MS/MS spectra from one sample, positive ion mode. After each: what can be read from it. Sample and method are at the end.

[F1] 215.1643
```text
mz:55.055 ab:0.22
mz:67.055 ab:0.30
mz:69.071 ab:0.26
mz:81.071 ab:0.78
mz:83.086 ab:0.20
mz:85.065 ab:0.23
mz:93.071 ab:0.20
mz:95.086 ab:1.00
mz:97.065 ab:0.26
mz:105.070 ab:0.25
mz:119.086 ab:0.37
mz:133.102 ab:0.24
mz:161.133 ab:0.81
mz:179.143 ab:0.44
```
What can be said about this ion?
C12H23O3+; most likely C12H22O3 as [M+H]+. No structure assigned. Estimated probability 0.86. CE 27.5.
Peak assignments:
  m/z 55.055 C4H7+
  m/z 67.055 C5H7+
  m/z 69.071 C5H9+
  m/z 81.071 C6H9+
  m/z 83.086 C6H11+
  m/z 85.065 C5H9O+
  m/z 93.071 C7H9+
  m/z 95.086 C7H11+
  m/z 97.065 C6H9O+
  m/z 105.070 C8H9+
  m/z 119.086 C9H11+
  m/z 133.102 C10H13+
  m/z 161.133 C12H17+
  m/z 179.143 C12H19O+

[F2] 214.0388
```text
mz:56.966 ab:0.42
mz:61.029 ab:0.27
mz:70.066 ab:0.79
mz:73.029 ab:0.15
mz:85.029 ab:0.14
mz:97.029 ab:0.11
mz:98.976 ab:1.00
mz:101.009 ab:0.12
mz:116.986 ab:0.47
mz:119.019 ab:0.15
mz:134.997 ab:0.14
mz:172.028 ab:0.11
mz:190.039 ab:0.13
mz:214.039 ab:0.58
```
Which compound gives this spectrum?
Reads as calcium adduct ion (CaC7H12NO4+). Estimated probability 0.66. CE 27.5.

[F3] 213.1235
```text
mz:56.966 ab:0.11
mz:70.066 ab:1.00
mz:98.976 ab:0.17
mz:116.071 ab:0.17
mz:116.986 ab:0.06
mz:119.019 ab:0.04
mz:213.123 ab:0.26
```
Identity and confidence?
Best ion formula, uncertain: C10H17N2O3+. This spectrum alone may not be enough to confirm it. Estimated probability 0.84. CE 27.5.
Peak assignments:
  m/z 70.066 C4H8N+
  m/z 116.071 C5H10NO2+
  m/z 213.123 precursor
Possible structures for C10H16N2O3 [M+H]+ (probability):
  Pro-Pro, O=C(O)C1CCCN1C(=O)C1CCCN1 47%
  something else 53%

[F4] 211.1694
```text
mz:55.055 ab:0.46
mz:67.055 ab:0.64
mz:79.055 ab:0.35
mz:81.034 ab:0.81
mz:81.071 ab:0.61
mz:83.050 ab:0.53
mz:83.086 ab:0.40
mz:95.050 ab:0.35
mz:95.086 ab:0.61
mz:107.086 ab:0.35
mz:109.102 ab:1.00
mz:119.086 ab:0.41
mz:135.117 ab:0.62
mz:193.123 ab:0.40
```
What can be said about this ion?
C13H23O2+; most likely C13H22O2 as [M+H]+. No structure assigned. Estimated probability 0.79. CE 27.5.
Peak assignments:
  m/z 55.055 C4H7+
  m/z 67.055 C5H7+
  m/z 79.055 C6H7+
  m/z 81.034 C5H5O+
  m/z 81.071 C6H9+
  m/z 83.050 C5H7O+
  m/z 83.086 C6H11+
  m/z 95.050 C6H7O+
  m/z 95.086 C7H11+
  m/z 107.086 C8H11+
  m/z 109.102 C8H13+
  m/z 135.117 C10H15+

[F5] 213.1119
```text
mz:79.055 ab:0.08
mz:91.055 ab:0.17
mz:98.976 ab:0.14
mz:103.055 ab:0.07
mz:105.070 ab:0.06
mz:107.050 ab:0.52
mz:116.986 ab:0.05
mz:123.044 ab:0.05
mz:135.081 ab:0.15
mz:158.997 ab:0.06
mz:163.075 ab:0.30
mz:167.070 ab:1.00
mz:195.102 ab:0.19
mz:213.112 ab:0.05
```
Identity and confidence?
[M+H]+ of C11H16O4; best candidate, uncertain: 4-(3-hydroxypropyl)-2,6-dimethoxyphenol, COc1cc(CCCO)cc(OC)c1O. Class: Phenols. Estimated probability 0.65. CE 27.5.
Peak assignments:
  m/z 79.055 C6H7+
  m/z 91.055 C7H7+
  m/z 103.055 C8H7+
  m/z 105.070 C8H9+
  m/z 107.050 C7H7O+
  m/z 123.044 C7H7O2+
  m/z 135.081 C9H11O+
  m/z 163.075 C10H11O2+
  m/z 167.070 C9H11O3+
  m/z 195.102 C11H15O3+
  m/z 213.112 precursor
Possible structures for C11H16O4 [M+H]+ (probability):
  4-(3-hydroxypropyl)-2,6-dimethoxyphenol, COc1cc(CCCO)cc(OC)c1O 65%
  something else 35%

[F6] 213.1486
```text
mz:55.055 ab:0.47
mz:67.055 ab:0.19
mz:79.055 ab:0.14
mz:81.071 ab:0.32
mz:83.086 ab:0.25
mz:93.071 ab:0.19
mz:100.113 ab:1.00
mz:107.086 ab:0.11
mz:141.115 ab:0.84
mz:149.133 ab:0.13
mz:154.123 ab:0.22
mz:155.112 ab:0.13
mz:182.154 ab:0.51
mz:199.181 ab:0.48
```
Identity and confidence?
Composition C12H21O3+; not identified further. Much of the strong signal is not assigned to this ion. CE 27.5.

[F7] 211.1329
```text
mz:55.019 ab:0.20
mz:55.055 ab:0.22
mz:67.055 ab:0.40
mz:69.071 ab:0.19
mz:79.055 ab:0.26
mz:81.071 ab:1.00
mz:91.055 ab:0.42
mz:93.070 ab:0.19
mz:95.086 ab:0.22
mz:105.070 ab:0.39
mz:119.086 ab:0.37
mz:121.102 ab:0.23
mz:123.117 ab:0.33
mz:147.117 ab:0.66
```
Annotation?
Tentatively the lipid FA 12:2;O2 (C12H20O4, [M+H-H2O]+). Estimated probability 0.58. CE 27.5.
Peak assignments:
  m/z 55.019 C3H3O+
  m/z 55.055 C4H7+
  m/z 67.055 C5H7+
  m/z 69.071 C5H9+
  m/z 79.055 C6H7+
  m/z 81.071 C6H9+
  m/z 91.055 C7H7+
  m/z 93.070 C7H9+
  m/z 95.086 C7H11+
  m/z 105.070 C8H9+
  m/z 119.086 C9H11+
  m/z 121.102 C9H13+
  m/z 123.117 C9H15+
  m/z 147.117 C11H15+

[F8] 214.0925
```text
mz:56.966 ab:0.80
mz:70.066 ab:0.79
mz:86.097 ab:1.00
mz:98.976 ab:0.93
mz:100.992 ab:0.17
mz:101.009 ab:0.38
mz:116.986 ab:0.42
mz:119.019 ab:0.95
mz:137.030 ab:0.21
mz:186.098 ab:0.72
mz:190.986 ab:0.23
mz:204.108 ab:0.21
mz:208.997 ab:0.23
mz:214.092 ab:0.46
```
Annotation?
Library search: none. No confident formula. Neutral losses: CO to 186.098. CE 27.5.

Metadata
Study organism: Broussonetia papyrifera
Instrument: Q Exactive
Title: Reference metabolome of Broussonetia papyrifera, several tissues, redundant spectra removed
